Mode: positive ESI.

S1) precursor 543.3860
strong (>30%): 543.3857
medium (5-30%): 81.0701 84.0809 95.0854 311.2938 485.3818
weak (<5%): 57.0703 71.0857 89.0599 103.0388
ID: Low-mass fragments fit 103.0388 C4H7O3+, 95.0854 C7H11+, 89.0599 C4H9O2+, 84.0809 C5H10N+, 81.0701 C6H9+, 71.0857 C5H11+, 57.0703 C4H9+. Possible markers: 89.0599 (polyethylene glycol unit), 84.0809 (lysine or pipecolate immonium). RT 8.3 min.

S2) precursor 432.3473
strong (>30%): 166.0499 [C8H8NO3+]
medium (5-30%): 89.0597 95.0856 [C7H11+] 120.0808 [C8H10N+] 133.0858 138.0548 [C7H8NO2+] 166.0863 [C9H12NO2+]
weak (<5%): 167.0538 413.3408 432.3508 [C27H46NO3+ (precursor)]
ID: Tentatively N-Stearoyl phenylalanine, CCCCCCCCCCCCCCCCCC(=O)NC(Cc1ccccc1)C(=O)O or a related isomer (C27H45NO3, [M+H]+). Class: Carboxylic acids and derivatives. This scan alone may not settle the call. RT 8.5 min.
Candidates for C27H45NO3 [M+H]+, with the chance of each: N-Stearoyl phenylalanine, CCCCCCCCCCCCCCCCCC(=O)NC(Cc1ccccc1)C(=O)O, p=0.67; something else, p=0.33

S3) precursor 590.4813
strong (>30%): 67.0546 [C5H7+] 81.0700 [C6H9+] 83.0855 [C6H11+] 95.0855 [C7H11+] 97.1011 [C7H13+] 107.0855 [C8H11+] 109.1012 [C8H13+] 145.1010 [C11H13+] 387.3256 555.4393
ID: Tentative composition C33H68NO5S+. This scan alone may not settle the call. RT 8.6 min.

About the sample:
Source: Homo sapiens
Instrument: Q Exactive
Study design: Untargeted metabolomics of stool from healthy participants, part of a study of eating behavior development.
Clinical group: healthy
Method: C18 RP-UHPLC, Q Exactive, positive mode
Extract: ethanol-water (9:1)
Material: stool
Project: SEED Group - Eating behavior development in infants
Tags: Metabolomics
